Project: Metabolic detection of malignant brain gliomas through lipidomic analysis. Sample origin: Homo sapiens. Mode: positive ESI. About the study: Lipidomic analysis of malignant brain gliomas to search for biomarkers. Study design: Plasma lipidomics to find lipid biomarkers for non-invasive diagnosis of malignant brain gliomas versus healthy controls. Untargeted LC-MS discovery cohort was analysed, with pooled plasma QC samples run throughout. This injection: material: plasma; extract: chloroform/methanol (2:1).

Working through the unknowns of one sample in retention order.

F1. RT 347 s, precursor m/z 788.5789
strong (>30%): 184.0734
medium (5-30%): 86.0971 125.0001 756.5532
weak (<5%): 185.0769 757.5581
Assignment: Best ion formula, uncertain: C43H83NO9P+.
Assigned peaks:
86.0971 = C5H12N+
125.0001 = C2H6O4P+
756.5532 = C42H79NO8P+

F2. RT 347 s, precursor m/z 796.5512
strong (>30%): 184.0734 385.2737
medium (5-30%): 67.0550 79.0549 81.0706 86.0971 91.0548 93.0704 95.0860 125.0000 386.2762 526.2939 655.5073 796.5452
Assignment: C44H79NO9P+; most likely C44H78NO9P as [M+H]+. No structure assigned. Class: Glycerophospholipids. This scan alone may not settle the call. Confidence 0.74.
Assigned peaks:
67.0550 = C5H7+
79.0549 = C6H7+
81.0706 = C6H9+
86.0971 = C5H12N+
91.0548 = C7H7+
93.0704 = C7H9+
95.0860 = C7H11+
125.0000 = C2H6O4P+
526.2939 = C27H45NO7P+
655.5073 = C38H72O6P+
796.5452 = C44H79NO9P+ precursor

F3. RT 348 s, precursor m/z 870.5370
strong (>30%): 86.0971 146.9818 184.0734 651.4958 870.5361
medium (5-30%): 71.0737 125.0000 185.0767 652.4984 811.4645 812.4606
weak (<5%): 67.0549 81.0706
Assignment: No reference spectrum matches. No formula scored well. Losses from the precursor: C3H9N to 811.4645. Fragments with one fitting formula: 86.0971 C5H12N+.

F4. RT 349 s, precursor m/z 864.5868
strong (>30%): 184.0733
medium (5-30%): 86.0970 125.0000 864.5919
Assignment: Best ion formula, uncertain: C52H83NO7P+. This ion alone may not settle the call. Confidence 0.55.
Assigned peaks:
86.0970 = C5H12N+
125.0000 = C2H6O4P+
864.5919 = C52H83NO7P+ precursor

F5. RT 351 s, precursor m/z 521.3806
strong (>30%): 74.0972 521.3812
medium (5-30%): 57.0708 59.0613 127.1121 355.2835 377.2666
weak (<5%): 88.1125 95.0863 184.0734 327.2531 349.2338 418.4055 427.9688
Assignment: Composition C29H54NaO6+; not identified further.

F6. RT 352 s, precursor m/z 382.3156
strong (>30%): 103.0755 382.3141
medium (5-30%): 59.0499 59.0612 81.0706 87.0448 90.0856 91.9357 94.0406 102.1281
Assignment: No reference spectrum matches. No formula scored well. Fragments with one fitting formula: 102.1281 C6H16N+, 87.0448 C4H7O2+, 81.0706 C6H9+, 59.0612 C2H7N2+, 59.0499 C3H7O+.

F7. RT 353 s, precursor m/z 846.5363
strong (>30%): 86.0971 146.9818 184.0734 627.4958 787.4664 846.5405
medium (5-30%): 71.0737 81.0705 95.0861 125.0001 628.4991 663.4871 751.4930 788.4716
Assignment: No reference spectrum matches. No formula scored well. Losses from the precursor: C3H9N to 787.4664. Fragments with one fitting formula: 95.0861 C7H11+, 86.0971 C5H12N+, 81.0705 C6H9+.

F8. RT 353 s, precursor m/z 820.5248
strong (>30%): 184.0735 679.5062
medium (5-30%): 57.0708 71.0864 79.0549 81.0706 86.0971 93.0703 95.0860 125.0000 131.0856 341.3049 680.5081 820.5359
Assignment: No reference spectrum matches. No formula scored well. Losses from the precursor: C2H8NO4P to 679.5062. Fragments with one fitting formula: 131.0856 C10H11+, 95.0860 C7H11+, 93.0703 C7H9+, 86.0971 C5H12N+, 81.0706 C6H9+, 79.0549 C6H7+, 71.0864 C5H11+, 57.0708 C4H9+.
